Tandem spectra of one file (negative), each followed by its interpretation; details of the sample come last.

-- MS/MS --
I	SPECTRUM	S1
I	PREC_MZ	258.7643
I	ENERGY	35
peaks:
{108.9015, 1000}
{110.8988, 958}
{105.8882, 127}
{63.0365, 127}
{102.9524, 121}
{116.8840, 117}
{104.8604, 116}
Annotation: Likely inorganic or metal-containing ion. Observed at 14 s.

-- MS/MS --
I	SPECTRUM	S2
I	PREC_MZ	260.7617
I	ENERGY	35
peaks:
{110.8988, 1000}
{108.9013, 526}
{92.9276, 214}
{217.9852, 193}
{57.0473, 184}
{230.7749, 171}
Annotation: Likely inorganic or metal-containing ion. This scan alone may not settle the call. Observed at 17 s.

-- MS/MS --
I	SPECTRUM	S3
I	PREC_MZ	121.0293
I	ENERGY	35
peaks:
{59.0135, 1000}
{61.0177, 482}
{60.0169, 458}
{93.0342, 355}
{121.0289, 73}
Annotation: C7H5O2-; most likely C7H6O2 as [M-H]-. No structure assigned. Observed at 20 s.

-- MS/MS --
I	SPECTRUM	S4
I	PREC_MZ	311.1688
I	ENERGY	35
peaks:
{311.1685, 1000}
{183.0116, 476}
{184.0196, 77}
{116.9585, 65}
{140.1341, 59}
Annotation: C17H27O3S-; most likely C17H28O3S as [M-H]-. No structure assigned. Likely class: Benzene and substituted derivatives. Observed at 16 s.
Structure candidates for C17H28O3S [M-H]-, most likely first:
4-undecan-3-ylbenzenesulfonic acid, CCCCCCCCC(CC)c1ccc(S(=O)(=O)O)cc1 (0.18)
4-undecylbenzenesulfonic acid, CCCCCCCCCCCc1ccc(S(=O)(=O)O)cc1 (0.10)
C11-LAS, CCCCCCC(CCCC)c1ccc(S(=O)(=O)O)cc1 (0.07)
4-undecan-2-ylbenzenesulfonic acid, CCCCCCCCCC(C)c1ccc(S(=O)(=O)O)cc1 (0.04)
not listed (0.61)
Assigned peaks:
183.0116: C8H7O3S-
184.0196: C8H8O3S-•
311.1685: C17H27O3S- precursor

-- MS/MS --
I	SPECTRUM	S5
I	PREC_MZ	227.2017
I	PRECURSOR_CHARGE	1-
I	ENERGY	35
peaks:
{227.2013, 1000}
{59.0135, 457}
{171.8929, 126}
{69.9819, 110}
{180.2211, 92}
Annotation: C14H27O2-; most likely C14H28O2 as [M-H]-. No structure assigned. Observed at 19 s.
Structure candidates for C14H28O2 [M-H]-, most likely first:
Dodecyl acetate, CCCCCCCCCCCCOC(C)=O (0.23)
not listed (0.77)
Assigned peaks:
59.0135: C2H3O2-
227.2013: C14H27O2- precursor

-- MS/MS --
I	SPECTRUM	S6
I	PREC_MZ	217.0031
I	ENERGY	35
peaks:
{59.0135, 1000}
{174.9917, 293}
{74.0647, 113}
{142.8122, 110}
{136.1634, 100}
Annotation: Losses from the precursor: C2H2O to 174.9917. Observed at 17 s.

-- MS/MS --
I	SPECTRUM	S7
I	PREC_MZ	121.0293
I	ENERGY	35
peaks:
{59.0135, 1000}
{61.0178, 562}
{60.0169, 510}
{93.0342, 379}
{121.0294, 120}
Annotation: C7H5O2-; most likely C7H6O2 as [M-H]-. No structure assigned. Observed at 14 s.

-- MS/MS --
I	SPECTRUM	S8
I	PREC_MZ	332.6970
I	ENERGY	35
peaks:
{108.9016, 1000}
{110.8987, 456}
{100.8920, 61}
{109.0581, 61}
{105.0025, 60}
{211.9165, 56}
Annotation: Likely inorganic or metal-containing ion. Observed at 15 s.

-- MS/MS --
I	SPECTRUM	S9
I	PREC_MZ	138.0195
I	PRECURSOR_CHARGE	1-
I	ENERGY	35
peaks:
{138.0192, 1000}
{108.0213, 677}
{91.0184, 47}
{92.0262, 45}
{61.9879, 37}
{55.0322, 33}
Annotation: C6H4NO3-; most likely C6H5NO3 as [M-H]-. No structure assigned. Observed at 16 s.

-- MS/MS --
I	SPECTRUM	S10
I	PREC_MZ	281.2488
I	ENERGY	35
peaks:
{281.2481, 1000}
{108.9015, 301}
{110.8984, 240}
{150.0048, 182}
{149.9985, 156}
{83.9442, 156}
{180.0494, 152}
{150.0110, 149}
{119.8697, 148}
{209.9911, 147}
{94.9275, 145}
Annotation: Ion formula probably C18H33O2-. Some main peaks are unassigned, so the spectrum may be mixed. Observed at 14 s.

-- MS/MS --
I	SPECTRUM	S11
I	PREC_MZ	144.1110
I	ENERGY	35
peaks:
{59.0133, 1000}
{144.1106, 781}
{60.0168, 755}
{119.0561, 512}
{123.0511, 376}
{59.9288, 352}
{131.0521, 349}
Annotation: The ion is C8H15O2-. What was isolated is the M+1 isotope of that ion. Observed at 15 s.

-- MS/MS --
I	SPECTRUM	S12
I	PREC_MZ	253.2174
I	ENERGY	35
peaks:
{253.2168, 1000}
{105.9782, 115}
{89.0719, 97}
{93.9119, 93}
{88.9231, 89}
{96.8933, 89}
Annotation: Ion formula probably C16H29O2-. Observed at 20 s.

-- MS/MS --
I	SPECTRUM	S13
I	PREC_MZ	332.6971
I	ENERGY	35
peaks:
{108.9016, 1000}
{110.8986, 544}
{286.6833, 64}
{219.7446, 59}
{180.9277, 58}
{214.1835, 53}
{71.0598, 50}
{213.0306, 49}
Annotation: Likely inorganic or metal-containing ion. Observed at 20 s.

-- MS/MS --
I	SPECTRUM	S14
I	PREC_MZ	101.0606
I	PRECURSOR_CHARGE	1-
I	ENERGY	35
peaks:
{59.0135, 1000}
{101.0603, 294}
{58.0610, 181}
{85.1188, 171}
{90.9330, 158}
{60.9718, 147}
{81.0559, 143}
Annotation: C5H9O2-; most likely C5H10O2 as [M-H]-. No structure assigned. This scan alone may not settle the call. Observed at 14 s.
Assigned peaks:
59.0135: C2H3O2-
101.0603: C5H9O2- precursor

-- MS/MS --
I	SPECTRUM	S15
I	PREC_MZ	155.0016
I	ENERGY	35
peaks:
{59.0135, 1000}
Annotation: Ion formula probably C3H7O5S-. This spectrum alone may not be enough to confirm it. Observed at 16 s.
Structure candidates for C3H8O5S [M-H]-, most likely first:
LLQ, O=S(=O)(O)CC(O)CO (0.45)
2,2-dihydroxypropane-1-sulfonic acid, CC(O)(O)CS(=O)(=O)O (0.03)
not listed (0.52)
Assigned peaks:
59.0135: C2H3O2-

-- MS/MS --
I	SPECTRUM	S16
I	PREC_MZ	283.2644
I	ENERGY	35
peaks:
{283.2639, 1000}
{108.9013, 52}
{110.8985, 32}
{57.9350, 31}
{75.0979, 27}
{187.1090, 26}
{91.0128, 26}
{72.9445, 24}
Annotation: Ion formula probably C18H35O2-. Observed at 18 s.

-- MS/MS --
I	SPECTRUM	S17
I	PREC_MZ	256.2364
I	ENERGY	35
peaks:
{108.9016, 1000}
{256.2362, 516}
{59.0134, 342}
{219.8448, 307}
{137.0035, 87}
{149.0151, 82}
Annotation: The ion is C16H31O2-. What was isolated is the M+1 isotope of that ion. The spectrum may be mixed. Observed at 15 s.

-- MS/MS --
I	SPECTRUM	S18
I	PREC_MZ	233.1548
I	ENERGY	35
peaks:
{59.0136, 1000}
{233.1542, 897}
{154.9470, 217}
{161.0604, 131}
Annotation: C15H21O2-; most likely C15H22O2 as [M-H]-. No structure assigned. The spectrum may be mixed. Observed at 19 s.
Assigned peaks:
59.0136: C2H3O2-
161.0604: C10H9O2-
233.1542: C15H21O2- precursor

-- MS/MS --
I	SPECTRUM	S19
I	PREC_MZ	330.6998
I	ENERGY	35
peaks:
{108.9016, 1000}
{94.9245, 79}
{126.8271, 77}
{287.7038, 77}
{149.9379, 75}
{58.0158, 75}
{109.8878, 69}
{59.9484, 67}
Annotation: Likely inorganic or metal-containing ion. Observed at 17 s.

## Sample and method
Sample origin: Vibrio cholerae
Mass spectrometer: Thermo Fusion Orbitrap
Strain: N16961 background
Material: bacterial cells
Method: hilic neg
Run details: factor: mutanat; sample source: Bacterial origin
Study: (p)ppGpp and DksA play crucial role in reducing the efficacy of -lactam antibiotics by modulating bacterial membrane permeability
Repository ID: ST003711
